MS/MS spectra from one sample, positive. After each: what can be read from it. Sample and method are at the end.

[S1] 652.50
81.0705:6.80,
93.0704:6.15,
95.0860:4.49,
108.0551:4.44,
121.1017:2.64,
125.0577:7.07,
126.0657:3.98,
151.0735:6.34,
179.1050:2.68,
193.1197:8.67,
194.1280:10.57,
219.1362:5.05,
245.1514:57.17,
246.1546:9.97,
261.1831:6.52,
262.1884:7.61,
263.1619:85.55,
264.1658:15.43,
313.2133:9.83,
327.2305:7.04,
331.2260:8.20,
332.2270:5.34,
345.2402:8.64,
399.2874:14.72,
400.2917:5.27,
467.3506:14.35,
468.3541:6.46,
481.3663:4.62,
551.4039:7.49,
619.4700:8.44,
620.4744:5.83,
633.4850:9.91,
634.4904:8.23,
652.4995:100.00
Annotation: Low-mass fragments fit 95.0860 C7H11+, 93.0704 C7H9+, 81.0705 C6H9+. It comes off at 7.8 min.

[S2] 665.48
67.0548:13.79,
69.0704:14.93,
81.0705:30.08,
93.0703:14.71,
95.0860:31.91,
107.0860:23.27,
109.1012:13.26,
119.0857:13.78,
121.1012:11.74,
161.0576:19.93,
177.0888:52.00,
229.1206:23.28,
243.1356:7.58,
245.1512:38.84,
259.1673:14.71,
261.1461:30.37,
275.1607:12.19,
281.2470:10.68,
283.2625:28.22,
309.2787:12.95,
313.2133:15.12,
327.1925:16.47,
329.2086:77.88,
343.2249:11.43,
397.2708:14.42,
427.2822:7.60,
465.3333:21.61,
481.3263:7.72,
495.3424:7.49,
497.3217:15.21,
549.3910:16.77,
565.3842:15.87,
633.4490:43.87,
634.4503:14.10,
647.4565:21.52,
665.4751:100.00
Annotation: Low-mass fragments fit 119.0857 C9H11+, 109.1012 C8H13+, 107.0860 C8H11+, 95.0860 C7H11+, 93.0703 C7H9+, 81.0705 C6H9+, 69.0704 C5H9+, 67.0548 C5H7+. It comes off at 7.7 min.

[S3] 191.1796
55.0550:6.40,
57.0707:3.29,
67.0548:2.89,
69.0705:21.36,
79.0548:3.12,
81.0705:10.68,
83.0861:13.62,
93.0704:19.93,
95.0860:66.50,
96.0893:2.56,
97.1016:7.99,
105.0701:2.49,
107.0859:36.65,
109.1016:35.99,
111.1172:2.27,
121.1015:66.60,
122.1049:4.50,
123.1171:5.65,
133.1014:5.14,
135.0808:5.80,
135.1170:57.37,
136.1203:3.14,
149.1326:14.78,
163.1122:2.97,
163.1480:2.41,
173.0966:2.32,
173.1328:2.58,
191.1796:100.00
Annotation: Low-mass fragments fit 149.1326 C11H17+, 123.1171 C9H15+, 109.1016 C8H13+, 107.0859 C8H11+, 97.1016 C7H13+, 95.0860 C7H11+, 93.0704 C7H9+, 83.0861 C6H11+, 81.0705 C6H9+, 69.0705 C5H9+, 55.0550 C4H7+. It comes off at 7.8 min.

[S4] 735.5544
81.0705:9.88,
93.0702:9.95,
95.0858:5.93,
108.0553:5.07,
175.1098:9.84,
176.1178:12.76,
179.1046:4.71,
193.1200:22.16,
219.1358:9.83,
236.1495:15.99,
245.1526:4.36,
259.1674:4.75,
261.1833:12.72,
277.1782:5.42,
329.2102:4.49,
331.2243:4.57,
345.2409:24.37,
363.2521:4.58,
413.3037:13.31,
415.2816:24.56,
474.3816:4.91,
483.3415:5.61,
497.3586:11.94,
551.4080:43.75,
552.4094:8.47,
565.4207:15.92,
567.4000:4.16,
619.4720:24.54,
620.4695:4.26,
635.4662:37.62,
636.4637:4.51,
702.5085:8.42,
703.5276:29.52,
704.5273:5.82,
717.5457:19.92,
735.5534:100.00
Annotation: Low-mass fragments fit 108.0553 C5H6N3+, 95.0858 C7H11+, 93.0702 C7H9+, 81.0705 C6H9+. It comes off at 7.8 min.

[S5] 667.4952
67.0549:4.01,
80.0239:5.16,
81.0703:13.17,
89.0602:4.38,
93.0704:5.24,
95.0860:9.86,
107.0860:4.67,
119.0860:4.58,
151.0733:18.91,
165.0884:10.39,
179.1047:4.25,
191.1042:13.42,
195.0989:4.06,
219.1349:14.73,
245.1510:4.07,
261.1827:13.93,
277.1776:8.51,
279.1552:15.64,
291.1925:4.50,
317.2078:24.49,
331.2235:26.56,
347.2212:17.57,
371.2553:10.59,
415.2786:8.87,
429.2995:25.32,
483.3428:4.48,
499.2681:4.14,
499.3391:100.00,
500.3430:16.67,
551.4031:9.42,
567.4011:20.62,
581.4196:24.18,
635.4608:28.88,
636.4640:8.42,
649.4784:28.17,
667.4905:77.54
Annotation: Low-mass fragments fit 95.0860 C7H11+, 93.0704 C7H9+, 81.0703 C6H9+, 80.0239 C3H2N3+. It comes off at 7.8 min.

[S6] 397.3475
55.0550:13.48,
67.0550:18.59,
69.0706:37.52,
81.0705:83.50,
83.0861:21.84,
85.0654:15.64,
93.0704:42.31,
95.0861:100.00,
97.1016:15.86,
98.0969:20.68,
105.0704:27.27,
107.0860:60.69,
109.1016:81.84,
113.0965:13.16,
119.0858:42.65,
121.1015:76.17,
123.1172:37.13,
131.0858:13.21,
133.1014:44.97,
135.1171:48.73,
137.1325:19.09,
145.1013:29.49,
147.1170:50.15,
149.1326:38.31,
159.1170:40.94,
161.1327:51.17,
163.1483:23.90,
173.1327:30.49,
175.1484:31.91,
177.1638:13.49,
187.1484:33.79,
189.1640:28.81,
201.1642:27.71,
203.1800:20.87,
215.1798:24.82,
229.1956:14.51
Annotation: Low-mass fragments fit 173.1327 C13H17+, 163.1483 C12H19+, 161.1327 C12H17+, 159.1170 C12H15+, 149.1326 C11H17+, 147.1170 C11H15+, 145.1013 C11H13+, 137.1325 C10H17+, 131.0858 C10H11+, 123.1172 C9H15+, 119.0858 C9H11+, 113.0965 C7H13O+, 109.1016 C8H13+, 107.0860 C8H11+, 105.0704 C8H9+, 98.0969 C6H12N+, 97.1016 C7H13+, 95.0861 C7H11+, 93.0704 C7H9+, 85.0654 C5H9O+, 83.0861 C6H11+, 81.0705 C6H9+, 69.0706 C5H9+, 67.0550 C5H7+, 55.0550 C4H7+. It comes off at 7.8 min.

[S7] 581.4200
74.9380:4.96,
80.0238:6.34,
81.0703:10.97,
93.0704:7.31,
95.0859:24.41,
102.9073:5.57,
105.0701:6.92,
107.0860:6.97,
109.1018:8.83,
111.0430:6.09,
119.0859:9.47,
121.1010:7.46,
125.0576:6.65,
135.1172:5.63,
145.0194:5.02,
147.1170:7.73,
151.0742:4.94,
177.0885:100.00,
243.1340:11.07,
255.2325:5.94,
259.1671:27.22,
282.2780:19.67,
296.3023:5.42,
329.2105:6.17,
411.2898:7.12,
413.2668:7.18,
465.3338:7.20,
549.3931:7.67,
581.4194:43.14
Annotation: Low-mass fragments fit 147.1170 C11H15+, 119.0859 C9H11+, 109.1018 C8H13+, 107.0860 C8H11+, 105.0701 C8H9+, 95.0859 C7H11+, 93.0704 C7H9+, 81.0703 C6H9+, 80.0238 C3H2N3+. It comes off at 7.7 min.

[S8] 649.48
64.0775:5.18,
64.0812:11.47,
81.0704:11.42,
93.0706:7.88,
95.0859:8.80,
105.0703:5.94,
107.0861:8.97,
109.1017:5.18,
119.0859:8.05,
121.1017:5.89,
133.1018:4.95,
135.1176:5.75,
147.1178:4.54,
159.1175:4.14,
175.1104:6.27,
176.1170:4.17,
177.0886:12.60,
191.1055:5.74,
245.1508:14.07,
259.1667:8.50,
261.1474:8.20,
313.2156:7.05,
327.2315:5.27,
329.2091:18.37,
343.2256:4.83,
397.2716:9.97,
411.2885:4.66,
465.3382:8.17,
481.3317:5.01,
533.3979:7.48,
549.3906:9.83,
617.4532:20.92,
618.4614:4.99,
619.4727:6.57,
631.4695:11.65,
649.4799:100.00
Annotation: Low-mass fragments fit 159.1175 C12H15+, 147.1178 C11H15+, 119.0859 C9H11+, 109.1017 C8H13+, 107.0861 C8H11+, 105.0703 C8H9+, 95.0859 C7H11+, 93.0706 C7H9+, 81.0704 C6H9+. It comes off at 7.7 min.

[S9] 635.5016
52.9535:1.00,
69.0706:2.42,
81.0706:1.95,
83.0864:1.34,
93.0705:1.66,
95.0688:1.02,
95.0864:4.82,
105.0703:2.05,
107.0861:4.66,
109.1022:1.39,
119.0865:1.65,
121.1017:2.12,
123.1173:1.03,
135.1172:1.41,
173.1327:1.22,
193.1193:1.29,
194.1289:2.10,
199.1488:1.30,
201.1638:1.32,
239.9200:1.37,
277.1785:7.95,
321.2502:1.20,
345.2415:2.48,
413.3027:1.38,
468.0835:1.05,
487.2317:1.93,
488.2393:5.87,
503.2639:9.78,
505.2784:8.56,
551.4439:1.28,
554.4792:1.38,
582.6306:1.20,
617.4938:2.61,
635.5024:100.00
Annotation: Low-mass fragments fit 173.1327 C13H17+, 123.1173 C9H15+, 107.0861 C8H11+, 105.0703 C8H9+, 95.0864 C7H11+, 93.0705 C7H9+, 83.0864 C6H11+, 81.0706 C6H9+, 69.0706 C5H9+. It comes off at 7.8 min.

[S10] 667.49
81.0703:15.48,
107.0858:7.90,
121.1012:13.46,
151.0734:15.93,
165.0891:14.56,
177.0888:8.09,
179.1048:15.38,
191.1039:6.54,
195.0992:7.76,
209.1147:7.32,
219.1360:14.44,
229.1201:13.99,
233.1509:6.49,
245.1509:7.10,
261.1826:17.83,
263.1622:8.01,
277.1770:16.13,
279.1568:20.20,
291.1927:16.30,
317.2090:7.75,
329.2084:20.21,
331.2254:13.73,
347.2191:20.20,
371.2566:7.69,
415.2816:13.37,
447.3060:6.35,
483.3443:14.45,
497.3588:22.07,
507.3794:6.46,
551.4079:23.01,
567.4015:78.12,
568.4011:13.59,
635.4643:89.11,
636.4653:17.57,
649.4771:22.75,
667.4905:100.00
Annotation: Low-mass fragments fit 107.0858 C8H11+, 81.0703 C6H9+. It comes off at 7.7 min.

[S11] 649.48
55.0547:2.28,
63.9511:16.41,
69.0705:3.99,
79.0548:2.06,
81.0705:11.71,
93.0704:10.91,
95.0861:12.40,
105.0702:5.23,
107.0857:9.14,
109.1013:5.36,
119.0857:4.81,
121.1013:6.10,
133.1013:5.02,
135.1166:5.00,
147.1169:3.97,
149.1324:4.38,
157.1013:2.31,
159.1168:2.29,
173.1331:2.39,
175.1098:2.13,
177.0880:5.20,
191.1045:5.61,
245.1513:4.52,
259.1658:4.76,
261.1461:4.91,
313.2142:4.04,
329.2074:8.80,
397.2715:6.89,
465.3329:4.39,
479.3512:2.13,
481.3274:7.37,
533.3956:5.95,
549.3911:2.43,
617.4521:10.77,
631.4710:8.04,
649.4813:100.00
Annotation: Low-mass fragments fit 173.1331 C13H17+, 159.1168 C12H15+, 157.1013 C12H13+, 149.1324 C11H17+, 147.1169 C11H15+, 119.0857 C9H11+, 109.1013 C8H13+, 107.0857 C8H11+, 105.0702 C8H9+, 95.0861 C7H11+, 93.0704 C7H9+, 81.0705 C6H9+, 79.0548 C6H7+, 69.0705 C5H9+, 55.0547 C4H7+. It comes off at 7.8 min.

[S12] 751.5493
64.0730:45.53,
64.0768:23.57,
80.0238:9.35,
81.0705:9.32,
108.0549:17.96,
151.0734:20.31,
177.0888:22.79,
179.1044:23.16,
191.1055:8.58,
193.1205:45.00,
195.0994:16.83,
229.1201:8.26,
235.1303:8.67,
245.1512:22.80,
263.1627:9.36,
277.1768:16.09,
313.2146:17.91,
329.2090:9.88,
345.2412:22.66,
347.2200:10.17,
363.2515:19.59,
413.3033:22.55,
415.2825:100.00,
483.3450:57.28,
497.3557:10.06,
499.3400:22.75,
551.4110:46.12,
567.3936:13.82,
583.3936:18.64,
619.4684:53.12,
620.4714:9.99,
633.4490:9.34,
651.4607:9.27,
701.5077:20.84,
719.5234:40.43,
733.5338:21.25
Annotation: Low-mass fragments fit 81.0705 C6H9+, 80.0238 C3H2N3+. It comes off at 7.8 min.

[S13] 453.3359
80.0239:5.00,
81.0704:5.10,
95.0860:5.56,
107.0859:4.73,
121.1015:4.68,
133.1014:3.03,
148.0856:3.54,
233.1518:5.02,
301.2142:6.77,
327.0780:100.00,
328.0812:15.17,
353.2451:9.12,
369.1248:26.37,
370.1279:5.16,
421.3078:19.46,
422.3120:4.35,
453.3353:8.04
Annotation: Low-mass fragments fit 95.0860 C7H11+, 81.0704 C6H9+. It comes off at 7.8 min.

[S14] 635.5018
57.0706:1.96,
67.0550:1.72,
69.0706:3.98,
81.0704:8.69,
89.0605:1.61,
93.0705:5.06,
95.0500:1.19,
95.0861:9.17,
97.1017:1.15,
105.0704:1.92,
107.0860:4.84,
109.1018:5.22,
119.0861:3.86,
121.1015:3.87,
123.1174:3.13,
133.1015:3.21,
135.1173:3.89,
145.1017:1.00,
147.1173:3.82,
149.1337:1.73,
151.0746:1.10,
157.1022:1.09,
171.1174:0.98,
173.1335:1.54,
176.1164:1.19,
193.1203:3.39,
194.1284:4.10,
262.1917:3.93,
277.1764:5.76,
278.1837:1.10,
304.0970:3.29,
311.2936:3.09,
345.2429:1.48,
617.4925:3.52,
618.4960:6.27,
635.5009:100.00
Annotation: Low-mass fragments fit 173.1335 C13H17+, 171.1174 C13H15+, 147.1173 C11H15+, 145.1017 C11H13+, 123.1174 C9H15+, 119.0861 C9H11+, 109.1018 C8H13+, 107.0860 C8H11+, 105.0704 C8H9+, 97.1017 C7H13+, 95.0861 C7H11+, 95.0500 C6H7O+, 93.0705 C7H9+, 89.0605 C4H9O2+, 81.0704 C6H9+, 69.0706 C5H9+, 67.0550 C5H7+, 57.0706 C4H9+. It comes off at 7.8 min.

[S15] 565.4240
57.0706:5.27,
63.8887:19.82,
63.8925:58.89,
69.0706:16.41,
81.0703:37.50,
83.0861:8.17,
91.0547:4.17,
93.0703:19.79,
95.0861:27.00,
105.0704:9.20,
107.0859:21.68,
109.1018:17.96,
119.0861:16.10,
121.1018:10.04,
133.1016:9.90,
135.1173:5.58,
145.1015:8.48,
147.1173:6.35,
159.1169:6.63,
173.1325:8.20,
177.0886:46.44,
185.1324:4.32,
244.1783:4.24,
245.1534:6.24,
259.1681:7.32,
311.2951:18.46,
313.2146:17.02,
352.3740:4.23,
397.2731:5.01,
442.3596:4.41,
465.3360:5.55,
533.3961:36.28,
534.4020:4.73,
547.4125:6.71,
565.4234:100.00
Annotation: Low-mass fragments fit 173.1325 C13H17+, 159.1169 C12H15+, 147.1173 C11H15+, 145.1015 C11H13+, 119.0861 C9H11+, 109.1018 C8H13+, 107.0859 C8H11+, 105.0704 C8H9+, 95.0861 C7H11+, 93.0703 C7H9+, 91.0547 C7H7+, 83.0861 C6H11+, 81.0703 C6H9+, 69.0706 C5H9+, 57.0706 C4H9+. It comes off at 7.8 min.

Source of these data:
Organism: Euphorbiaceae
MS platform: Q-Exactive Plus
Preparation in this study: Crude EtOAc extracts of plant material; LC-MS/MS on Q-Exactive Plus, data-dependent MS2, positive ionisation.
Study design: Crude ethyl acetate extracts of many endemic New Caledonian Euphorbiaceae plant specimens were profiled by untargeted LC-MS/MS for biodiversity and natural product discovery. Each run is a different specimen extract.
Method: Q-Exactive Plus, ddMS2, positive mode
Setting: New Caledonia
Material: plant crude extract
Extract: ethyl acetate
Data set: New Caledonian Euphorbiaceae part2
Accession: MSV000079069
